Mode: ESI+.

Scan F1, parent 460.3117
74.0970 5
87.0446 8 C4H7O2+
89.0602 100 C4H9O2+
133.0860 64 C6H13O3+
177.1121 13 C8H17O4+
216.8251 62
216.8265 18
303.3270 13
303.3298 7
415.2537 4 C18H39O10+ (C2H7N lost)
What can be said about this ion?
Ion C20H46NO10+, likely [M+NH4]+ of C20H42O10; structure open. This scan alone may not settle the call. tR 186 s.
Chance of each structure for C20H42O10 [M+NH4]+: PEG-10EO, CCOCCOCCOCCOCCOCCOCCOCCOCCOCCO, p=0.44; not listed, p=0.56

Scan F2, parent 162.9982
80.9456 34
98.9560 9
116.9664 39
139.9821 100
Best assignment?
Likely inorganic or metal-containing ion. tR 188 s.

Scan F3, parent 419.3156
57.0706 52 C4H9+
71.0862 92 C5H11+
85.1017 46 C6H13+
142.1227 6
149.0234 100 C8H5O3+
159.9981 4
224.1927 5
224.1940 7
224.1959 7
303.3275 5
Best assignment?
Ion C26H43O4+, likely [M+H]+ of C26H42O4; structure open. Class: Benzene and substituted derivatives. tR 193 s.
Chance of each structure for C26H42O4 [M+H]+: Diisononyl phthalate, CC(C)CCCCCCOC(=O)c1ccccc1C(=O)OCCCCCCC(C)C, p=0.30; Bis(3,5,5-trimethylhexyl) phthalate, CC(CCOC(=O)c1ccccc1C(=O)OCCC(C)CC(C)(C)C)CC(C)(C)C, p=0.05; bis(2,4-dimethylheptyl) benzene-1,2-dicarboxylate, CCCC(C)CC(C)COC(=O)c1ccccc1C(=O)OCC(C)CC(C)CCC, p=0.03; not listed, p=0.62

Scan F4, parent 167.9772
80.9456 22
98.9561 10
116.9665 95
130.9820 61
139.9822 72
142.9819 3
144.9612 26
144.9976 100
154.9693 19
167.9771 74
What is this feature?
Likely inorganic or metal-containing ion. tR 194 s.

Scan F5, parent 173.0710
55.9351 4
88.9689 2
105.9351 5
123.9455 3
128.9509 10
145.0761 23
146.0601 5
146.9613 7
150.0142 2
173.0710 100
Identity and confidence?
Tentative composition C10H9N2O+. This spectrum alone may not be enough to confirm it. tR 198 s.

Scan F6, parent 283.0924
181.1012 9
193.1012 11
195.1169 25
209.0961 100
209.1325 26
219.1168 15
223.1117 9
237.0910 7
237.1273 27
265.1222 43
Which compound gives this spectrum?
The ion is C12H15N2O6+. This scan alone may not settle the call. Much of the strong signal is not assigned to this ion. tR 199 s.

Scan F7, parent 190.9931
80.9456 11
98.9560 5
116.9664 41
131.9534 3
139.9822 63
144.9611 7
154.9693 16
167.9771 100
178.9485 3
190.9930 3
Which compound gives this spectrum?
Likely inorganic or metal-containing ion. tR 200 s.

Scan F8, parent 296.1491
81.0704 26 C6H9+
93.0703 20 C7H9+
96.0812 16 C6H10N+
111.0444 27 C6H7O2+
124.0759 37 C7H10NO+
168.0655 100 C8H10NO3+
170.0812 21 C8H12NO3+
186.0761 60 C8H12NO4+
250.1437 17 C14H20NO3+ (CH2O2 lost)
296.1491 45 C15H22NO5+ (precursor)
What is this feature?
Tentatively CC12OC(=O)C1(C(O)C1C=CCCC1)NC(=O)C2CCO or a related isomer (C15H21NO5, [M+H]+). tR 201 s.
Chance of each structure for C15H21NO5 [M+H]+: CC12OCCC1C(=O)NC2(C(=O)O)C(O)C1C=CCCC1, p=0.17; CC12OC(=O)C1(C(O)C1C=CCCC1)NC(=O)C2CCO, p=0.13; not listed, p=0.70

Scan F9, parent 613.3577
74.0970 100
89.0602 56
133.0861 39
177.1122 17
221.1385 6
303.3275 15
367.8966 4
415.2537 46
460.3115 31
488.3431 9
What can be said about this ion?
Small ions: 133.0861 C6H13O3+, 89.0602 C4H9O2+. tR 201 s.

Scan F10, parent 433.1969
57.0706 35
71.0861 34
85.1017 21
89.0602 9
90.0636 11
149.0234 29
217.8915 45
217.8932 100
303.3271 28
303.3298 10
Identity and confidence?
The ion is C22H29N2O7+. This scan alone may not settle the call. Much of the strong signal is not assigned to this ion. tR 203 s.

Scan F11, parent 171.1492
55.0549 7 C4H7+
72.0450 86 C3H6NO+ (C6H13N lost)
83.0861 23 C6H11+ (C3H8N2O lost)
89.0715 100 C3H9N2O+ (C6H10 lost)
89.9404 6
100.1125 5 C6H14N+ (C3H5NO lost)
107.9508 5
130.9665 6
148.9771 24
171.1492 80 C9H19N2O+ (precursor)
What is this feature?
Ion C9H19N2O+, likely [M+H]+ of C9H18N2O; structure open. tR 205 s.
Chance of each structure for C9H18N2O [M+H]+: 3-Cyclohexyl-1,1-dimethylurea, CN(C)C(=O)NC1CCCCC1, p=0.14; not listed, p=0.86

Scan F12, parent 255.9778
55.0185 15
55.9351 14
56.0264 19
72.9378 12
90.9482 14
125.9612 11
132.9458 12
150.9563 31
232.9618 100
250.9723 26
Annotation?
Likely inorganic or metal-containing ion. tR 211 s.

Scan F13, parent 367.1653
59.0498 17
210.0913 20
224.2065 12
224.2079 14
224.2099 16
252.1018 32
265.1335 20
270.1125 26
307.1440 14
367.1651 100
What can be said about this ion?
Tentative composition C21H23N2O4+. tR 221 s.

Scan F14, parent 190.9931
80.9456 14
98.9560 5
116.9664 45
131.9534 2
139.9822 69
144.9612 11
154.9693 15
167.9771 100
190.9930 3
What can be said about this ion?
Likely inorganic or metal-containing ion. tR 224 s.

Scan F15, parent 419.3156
57.0706 45 C4H9+
71.0862 100 C5H11+
85.1017 63 C6H13+
149.0234 92 C8H5O3+
224.2035 5
224.2047 7
224.2062 9
224.2079 5
303.3291 7
314.7333 4
What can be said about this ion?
Ion C26H43O4+, likely [M+H]+ of C26H42O4; structure open. tR 224 s.
Chance of each structure for C26H42O4 [M+H]+: Diisononyl phthalate, CC(C)CCCCCCOC(=O)c1ccccc1C(=O)OCCCCCCC(C)C, p=0.30; Bis(3,5,5-trimethylhexyl) phthalate, CC(CCOC(=O)c1ccccc1C(=O)OCCC(C)CC(C)(C)C)CC(C)(C)C, p=0.05; bis(2,4-dimethylheptyl) benzene-1,2-dicarboxylate, CCCC(C)CC(C)COC(=O)c1ccccc1C(=O)OCC(C)CC(C)CCC, p=0.03; not listed, p=0.62

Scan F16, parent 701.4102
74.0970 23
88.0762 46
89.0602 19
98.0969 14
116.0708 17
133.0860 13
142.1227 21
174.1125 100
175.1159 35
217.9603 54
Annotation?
Small ions: 174.1125 C8H16NO3+, 142.1227 C8H16NO+, 133.0860 C6H13O3+, 116.0708 C5H10NO2+, 98.0969 C6H12N+, 89.0602 C4H9O2+, 88.0762 C4H10NO+. tR 232 s.

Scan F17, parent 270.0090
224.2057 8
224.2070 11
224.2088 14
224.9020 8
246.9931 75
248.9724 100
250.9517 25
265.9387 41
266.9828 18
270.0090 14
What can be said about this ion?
Likely inorganic or metal-containing ion. tR 234 s.

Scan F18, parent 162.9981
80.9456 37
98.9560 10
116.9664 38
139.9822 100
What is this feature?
Likely inorganic or metal-containing ion. tR 238 s.

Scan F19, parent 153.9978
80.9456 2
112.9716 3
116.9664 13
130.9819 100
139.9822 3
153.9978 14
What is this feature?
Likely inorganic or metal-containing ion. tR 238 s.

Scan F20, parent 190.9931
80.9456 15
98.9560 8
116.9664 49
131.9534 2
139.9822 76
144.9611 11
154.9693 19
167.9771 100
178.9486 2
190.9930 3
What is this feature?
Likely inorganic or metal-containing ion. tR 246 s.

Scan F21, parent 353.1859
109.0652 15 C7H9O+
144.0808 100 C10H10N+
167.0703 12 C9H11O3+
173.1075 17 C11H13N2+
255.9750 12
293.1648 16 C19H21N2O+ (C2H4O2 lost)
309.0015 50
321.1597 38 C20H21N2O2+ (CH4O lost)
327.0121 19
353.1859 83 C21H25N2O3+ (precursor)
Which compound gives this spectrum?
Ion C21H25N2O3+, likely [M+H]+ of C21H24N2O3; structure open. tR 249 s.
Chance of each structure for C21H24N2O3 [M+H]+: 3-oxo-coronaridine, CCC1CC2CC3(C(=O)OC)c4[nH]c5ccccc5c4CCN(C2=O)C13, p=0.12; COC(=O)C12CC3CC(C=CO)C1N(CCc1c2[nH]c2ccccc12)C3, p=0.04; COC(=O)C12CC3CC(C(C)=O)C1N(CCc1c2[nH]c2ccccc12)C3, p=0.04; not listed, p=0.80

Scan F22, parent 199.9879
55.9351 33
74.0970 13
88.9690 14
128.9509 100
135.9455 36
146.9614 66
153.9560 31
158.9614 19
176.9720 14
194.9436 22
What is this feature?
Likely inorganic or metal-containing ion. tR 250 s.

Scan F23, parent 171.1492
55.0549 10 C4H7+
72.0450 89 C3H6NO+ (C6H13N lost)
83.0861 27 C6H11+ (C3H8N2O lost)
89.0714 95 C3H9N2O+ (C6H10 lost)
89.9403 8
107.9507 7
130.9665 10
142.1465 7
148.9770 37
171.1492 100 C9H19N2O+ (precursor)
What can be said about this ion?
Ion C9H19N2O+, likely [M+H]+ of C9H18N2O; structure open. tR 255 s.
Chance of each structure for C9H18N2O [M+H]+: 3-Cyclohexyl-1,1-dimethylurea, CN(C)C(=O)NC1CCCCC1, p=0.49; not listed, p=0.51

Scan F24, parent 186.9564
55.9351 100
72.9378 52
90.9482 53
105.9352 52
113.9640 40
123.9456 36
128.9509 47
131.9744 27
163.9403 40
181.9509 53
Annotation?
Likely inorganic or metal-containing ion. tR 262 s.

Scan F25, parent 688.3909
58.0658 10 C3H8N+
69.0341 50 C4H5O+
88.0762 18 C4H10NO+
101.0601 15 C5H9O2+
113.0600 32 C6H9O2+
131.0704 26 C6H11O3+
174.1126 100 C8H16NO3+
218.8225 71
303.3281 24
304.1754 18 C14H26NO6+
Annotation?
Tentative composition C34H58NO13+. This scan alone may not settle the call. tR 265 s.

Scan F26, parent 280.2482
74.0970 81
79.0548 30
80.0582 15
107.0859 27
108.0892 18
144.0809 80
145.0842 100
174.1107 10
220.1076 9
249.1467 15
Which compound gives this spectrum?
No annotation. tR 268 s.

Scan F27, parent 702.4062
83.0497 39 C5H7O+
88.0762 17 C4H10NO+
98.0969 9 C6H12N+
101.0601 50 C5H9O2+
116.0709 9 C5H10NO2+
127.0755 10 C7H11O2+
132.1021 5 C6H14NO2+
145.0860 16 C7H13O3+ (*C1CC(C)(O)C(O)C(C)O1)
156.1020 12 C8H14NO2+
174.1125 100 C8H16NO3+
Identity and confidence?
Likely Turimycin, COC1C(O)CC(=O)OC(C)CC=CC=CC(O)C(C)CC(CC=O)C1OC1OC(C)C(OC2CC(C)(O)C(O)C(C)O2)C(N(C)C)C1O (C35H59NO13, [M+H]+). tR 270 s.
Chance of each structure for C35H59NO13 [M+H]+: Turimycin, COC1C(O)CC(=O)OC(C)CC=CC=CC(O)C(C)CC(CC=O)C1OC1OC(C)C(OC2CC(C)(O)C(O)C(C)O2)C(N(C)C)C1O, p=0.78; not listed, p=0.22

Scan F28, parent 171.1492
55.0550 10 C4H7+
72.0450 85 C3H6NO+ (C6H13N lost)
83.0861 25 C6H11+ (C3H8N2O lost)
89.0715 100 C3H9N2O+ (C6H10 lost)
89.9404 9
107.9508 7
130.9666 12
142.1466 8
148.9771 40
171.1493 91 C9H19N2O+ (precursor)
Identity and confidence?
Ion C9H19N2O+, likely [M+H]+ of C9H18N2O; structure open. tR 277 s.
Chance of each structure for C9H18N2O [M+H]+: 3-Cyclohexyl-1,1-dimethylurea, CN(C)C(=O)NC1CCCCC1, p=0.49; not listed, p=0.51

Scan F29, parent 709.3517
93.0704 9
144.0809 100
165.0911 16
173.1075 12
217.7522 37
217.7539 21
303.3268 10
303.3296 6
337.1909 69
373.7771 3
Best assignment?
Small ions: 173.1075 C11H13N2+, 165.0911 C10H13O2+, 144.0809 C10H10N+, 93.0704 C7H9+. tR 281 s.

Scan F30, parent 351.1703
122.0966 29 C8H12N+
144.0808 17 C10H10N+
159.9981 7
170.0601 100 C11H8NO+
184.0758 6 C12H10NO+
218.2194 41
218.2210 6
230.0812 62 C13H12NO3+
303.3281 15
351.1701 42 C21H23N2O3+ (precursor)
Best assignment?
The ion is C21H23N2O3+. tR 287 s.
Chance of each structure for C21H24N2O4 [M+H-H2O]+: Mitraphylline, COC(=O)C1=COC(C)C2CN3CCC4(C(=O)Nc5ccccc54)C3CC12, p=0.30; not listed, p=0.70

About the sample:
Instrument: Q Exactive HF
Preparation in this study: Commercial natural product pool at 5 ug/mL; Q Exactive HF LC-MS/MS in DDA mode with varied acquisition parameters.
Run details: dose: 5 ug/mL; method: DDA, MS2 resolution 240K; material: commercial natural products pool
Study: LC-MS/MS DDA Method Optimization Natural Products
Tags: Natural compounds, Parameters, DDA
